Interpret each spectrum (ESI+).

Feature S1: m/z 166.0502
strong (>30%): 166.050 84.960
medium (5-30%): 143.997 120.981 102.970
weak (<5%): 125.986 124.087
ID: Reads as calcium adduct ion (CaC2H12N3O3+). (p = 0.59). Elutes at 2.4 min.

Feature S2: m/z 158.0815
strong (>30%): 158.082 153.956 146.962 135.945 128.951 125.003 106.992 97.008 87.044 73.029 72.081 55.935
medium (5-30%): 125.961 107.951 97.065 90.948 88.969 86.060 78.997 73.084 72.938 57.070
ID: Ion formula probably C7H12NO3+. Much of the strong signal is not assigned to this ion. Elutes at 2.4 min.

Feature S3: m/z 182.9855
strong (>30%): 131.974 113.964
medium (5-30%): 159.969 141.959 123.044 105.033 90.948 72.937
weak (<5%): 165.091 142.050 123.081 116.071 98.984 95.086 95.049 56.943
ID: Reads as inorganic or metal-containing ion. (p = 0.80). Elutes at 2.4 min.

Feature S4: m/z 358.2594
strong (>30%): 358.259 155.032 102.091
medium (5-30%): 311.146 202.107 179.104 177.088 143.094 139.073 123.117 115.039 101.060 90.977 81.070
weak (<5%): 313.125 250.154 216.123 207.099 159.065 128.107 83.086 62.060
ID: Ion formula probably C19H36NO5+. This scan alone may not settle the call. (p = 0.69). Elutes at 2.5 min.
Fragment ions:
- 358.259 C19H36NO5+ (precursor)
- 202.107 C9H16NO4+
- 123.117 C9H15+
- 115.039 C5H7O3+
- 102.091 C5H12NO+
- 101.060 C5H9O2+
- 81.070 C6H9+
- 62.060 C2H8NO+

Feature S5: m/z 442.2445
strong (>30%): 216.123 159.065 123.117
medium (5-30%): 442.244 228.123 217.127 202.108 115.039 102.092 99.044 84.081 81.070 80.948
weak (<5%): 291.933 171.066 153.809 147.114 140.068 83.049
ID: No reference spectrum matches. Formula candidates: C22H36NO8+, score 0.64. Assuming C22H36NO8+: fragment formulas: 228.123 C11H18NO4+, 216.123 C10H18NO4+, 202.108 C9H16NO4+, 159.065 C7H11O4+, 123.117 C9H15+, 115.039 C5H7O3+, 99.044 C5H7O2+, 81.070 C6H9+. Elutes at 2.4 min.

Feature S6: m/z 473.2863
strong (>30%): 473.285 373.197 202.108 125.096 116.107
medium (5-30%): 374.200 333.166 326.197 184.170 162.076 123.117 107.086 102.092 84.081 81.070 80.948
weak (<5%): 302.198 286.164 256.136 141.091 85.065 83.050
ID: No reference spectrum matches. Formula candidates: C23H41N2O8+, score 0.24. Low-mass fragments fit 123.117 C9H15+, 107.086 C8H11+, 84.081 C5H10N+, 83.050 C5H7O+, 81.070 C6H9+. Elutes at 2.3 min.

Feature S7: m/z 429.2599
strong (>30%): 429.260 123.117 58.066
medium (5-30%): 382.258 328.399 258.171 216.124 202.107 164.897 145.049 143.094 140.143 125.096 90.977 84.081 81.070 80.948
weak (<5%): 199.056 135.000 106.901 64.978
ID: Ion C21H37N2O7+, likely [M+H]+ of C21H36N2O7; structure open. (p = 0.81). Elutes at 2.4 min.
Fragment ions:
- 429.260 C21H37N2O7+ (precursor)
- 258.171 C13H24NO4+
- 216.124 C10H18NO4+
- 202.107 C9H16NO4+
- 199.056 C4H11N2O7+
- 145.049 C6H9O4+
- 140.143 C9H18N+
- 125.096 C8H13O+
- 123.117 C9H15+
- 84.081 C5H10N+
- 81.070 C6H9+
- 58.066 C3H8N+

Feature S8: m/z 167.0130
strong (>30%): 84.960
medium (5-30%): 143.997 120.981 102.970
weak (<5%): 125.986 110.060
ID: Reads as calcium adduct ion (CaC5H7N2O2+). (p = 0.89). Elutes at 2.5 min.

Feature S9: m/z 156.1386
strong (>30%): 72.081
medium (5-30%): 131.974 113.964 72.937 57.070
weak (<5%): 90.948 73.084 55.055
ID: Ion C9H18NO+, likely [M+H]+ of C9H17NO; structure open. (p = 0.71). Elutes at 2.4 min.
Fragment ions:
- 72.081 C4H10N+ (loss of C5H8O)
- 57.070 C4H9+ (loss of C5H9NO)

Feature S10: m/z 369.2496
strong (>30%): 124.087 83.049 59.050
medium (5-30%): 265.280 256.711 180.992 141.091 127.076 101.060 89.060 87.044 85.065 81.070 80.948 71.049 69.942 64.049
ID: Ion formula probably C17H37O8+. This scan alone may not settle the call. (p = 0.74). Elutes at 2.3 min.
Chance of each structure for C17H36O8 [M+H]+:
- CC(C)OCCOCCOCCOCCOCCOCCOCCO: 0.07
- CCCOCCOCCOCCOCCOCCOCCOCCO: 0.06
- none of these: 0.87
Fragment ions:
- 141.091 C8H13O2+
- 127.076 C7H11O2+
- 101.060 C5H9O2+
- 89.060 C4H9O2+
- 87.044 C4H7O2+
- 85.065 C5H9O+
- 83.049 C5H7O+
- 81.070 C6H9+
- 71.049 C4H7O+
- 59.050 C3H7O+

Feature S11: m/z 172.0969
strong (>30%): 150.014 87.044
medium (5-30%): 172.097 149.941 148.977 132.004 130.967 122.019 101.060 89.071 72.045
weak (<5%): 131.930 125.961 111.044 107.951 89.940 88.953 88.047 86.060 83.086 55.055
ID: Ion formula probably C8H14NO3+. (p = 0.72). Elutes at 2.3 min.
Fragment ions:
- 172.097 C8H14NO3+ (precursor)
- 101.060 C5H9O2+ (loss of C3H5NO)
- 87.044 C4H7O2+ (loss of C4H7NO)
- 72.045 C3H6NO+

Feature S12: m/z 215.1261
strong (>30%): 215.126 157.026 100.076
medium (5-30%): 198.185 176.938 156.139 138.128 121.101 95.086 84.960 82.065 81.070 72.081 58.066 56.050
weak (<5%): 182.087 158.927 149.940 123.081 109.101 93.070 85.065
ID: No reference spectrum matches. No confident formula. Low-mass fragments fit 138.128 C9H16N+, 123.081 C8H11O+, 121.101 C9H13+, 109.101 C8H13+, 95.086 C7H11+, 93.070 C7H9+, 82.065 C5H8N+, 81.070 C6H9+, 72.081 C4H10N+, 58.066 C3H8N+, 56.050 C3H6N+. Elutes at 2.4 min.

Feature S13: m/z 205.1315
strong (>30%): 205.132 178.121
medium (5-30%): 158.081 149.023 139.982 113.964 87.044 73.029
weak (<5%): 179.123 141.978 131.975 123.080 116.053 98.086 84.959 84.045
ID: Ion formula probably C10H18N2NaO+. This scan alone may not settle the call. (p = 0.74). Elutes at 2.4 min.
Fragment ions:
- 205.132 C10H18N2NaO+ (precursor)
- 178.121 C9H17NNaO+ (loss of HCN)
- 123.080 C8H11O+ (loss of C2H7N2Na)

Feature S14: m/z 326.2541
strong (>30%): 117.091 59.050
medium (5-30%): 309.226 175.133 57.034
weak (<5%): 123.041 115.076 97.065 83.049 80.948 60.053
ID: Likely PPG (5), CC(O)COC(C)COC(C)COC(C)COC(C)CO (C15H32O6, [M+NH4]+). Likely class: Organooxygen compounds. (p = 0.71). Elutes at 2.4 min.
Chance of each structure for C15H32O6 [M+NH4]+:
- PPG (5), CC(O)COC(C)COC(C)COC(C)COC(C)CO: 0.71
- OCCCOCCCOCCCOCCCOCCCO: 0.09
- CC(O)COCC(C)OC(C)COCC(C)OC(C)CO: 0.03
- none of these: 0.17
Fragment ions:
- 175.133 C9H19O3+
- 117.091 C6H13O2+
- 59.050 C3H7O+
- 57.034 C3H5O+

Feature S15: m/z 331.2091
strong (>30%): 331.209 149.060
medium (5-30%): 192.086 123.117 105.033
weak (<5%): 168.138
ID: The ion is C15H32NaO6+. Another ion of the same compound would help confirm this. Elutes at 2.4 min.

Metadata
Mass spectrometer: Q Exactive
Method: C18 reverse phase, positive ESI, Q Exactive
Run type: blank
